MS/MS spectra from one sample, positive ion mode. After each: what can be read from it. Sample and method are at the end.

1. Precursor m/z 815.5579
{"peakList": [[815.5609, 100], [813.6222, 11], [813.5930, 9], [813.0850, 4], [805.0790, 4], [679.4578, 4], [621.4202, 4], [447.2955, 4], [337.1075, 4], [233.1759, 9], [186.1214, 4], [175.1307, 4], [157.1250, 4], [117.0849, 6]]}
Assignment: Ion formula C46H81NaO8P+; adduct and structure open. This ion alone may not settle the call. It comes off at 379 s.

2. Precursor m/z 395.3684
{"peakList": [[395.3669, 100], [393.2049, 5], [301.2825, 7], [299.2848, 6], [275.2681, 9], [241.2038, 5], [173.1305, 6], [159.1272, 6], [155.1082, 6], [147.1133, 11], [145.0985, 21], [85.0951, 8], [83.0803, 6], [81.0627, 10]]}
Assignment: Ion formula probably C29H47+. This scan alone may not settle the call. It comes off at 400 s.

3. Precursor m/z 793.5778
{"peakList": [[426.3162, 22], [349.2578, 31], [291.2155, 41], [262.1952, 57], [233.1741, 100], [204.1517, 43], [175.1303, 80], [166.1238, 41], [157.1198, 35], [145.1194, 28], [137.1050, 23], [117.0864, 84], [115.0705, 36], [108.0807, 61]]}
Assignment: Ion formula probably C44H83NaO8P+. This ion alone may not settle the call. Some main peaks are unassigned, so the spectrum may be mixed. It comes off at 380 s.

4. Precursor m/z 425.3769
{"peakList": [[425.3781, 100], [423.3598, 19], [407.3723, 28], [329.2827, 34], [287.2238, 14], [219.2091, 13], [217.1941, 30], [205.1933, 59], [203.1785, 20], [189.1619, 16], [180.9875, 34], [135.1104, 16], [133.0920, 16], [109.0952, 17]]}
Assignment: Fragment formulas: 329.2827 C23H37O+, 219.2091 C16H27+, 217.1941 C16H25+, 205.1933 C15H25+, 203.1785 C15H23+, 189.1619 C14H21+. Ion formula probably C30H49O+. It comes off at 403 s.

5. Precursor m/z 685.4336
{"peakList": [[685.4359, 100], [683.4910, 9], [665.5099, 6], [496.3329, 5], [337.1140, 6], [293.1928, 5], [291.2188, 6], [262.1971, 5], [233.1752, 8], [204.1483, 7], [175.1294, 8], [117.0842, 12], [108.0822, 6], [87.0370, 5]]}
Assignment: Ion formula C42H63NaO4P+; adduct and structure open. This ion alone may not settle the call. It comes off at 379 s.

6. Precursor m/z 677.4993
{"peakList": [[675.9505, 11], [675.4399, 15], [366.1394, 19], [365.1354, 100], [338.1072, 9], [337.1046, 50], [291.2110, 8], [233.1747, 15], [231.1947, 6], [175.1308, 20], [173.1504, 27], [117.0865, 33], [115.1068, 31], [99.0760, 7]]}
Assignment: Ion formula probably C37H70N2NaO7+. This scan alone may not settle the call. It comes off at 396 s.

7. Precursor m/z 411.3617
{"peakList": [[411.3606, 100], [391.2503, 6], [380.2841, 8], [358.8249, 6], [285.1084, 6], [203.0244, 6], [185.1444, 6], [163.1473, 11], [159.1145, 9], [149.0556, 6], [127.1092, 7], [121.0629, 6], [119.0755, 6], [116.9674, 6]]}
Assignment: Ion formula probably C29H47O+. This scan alone may not settle the call. It comes off at 395 s.

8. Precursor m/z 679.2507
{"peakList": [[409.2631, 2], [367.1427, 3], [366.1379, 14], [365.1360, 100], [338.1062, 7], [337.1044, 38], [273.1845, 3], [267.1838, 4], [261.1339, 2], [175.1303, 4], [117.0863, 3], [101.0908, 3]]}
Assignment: No formula scored well. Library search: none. It comes off at 389 s.

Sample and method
Organism: Homo sapiens
Instrument: maXis
Material: skin
Clinical group: healthy
Dataset: DrugMetabolism
MassIVE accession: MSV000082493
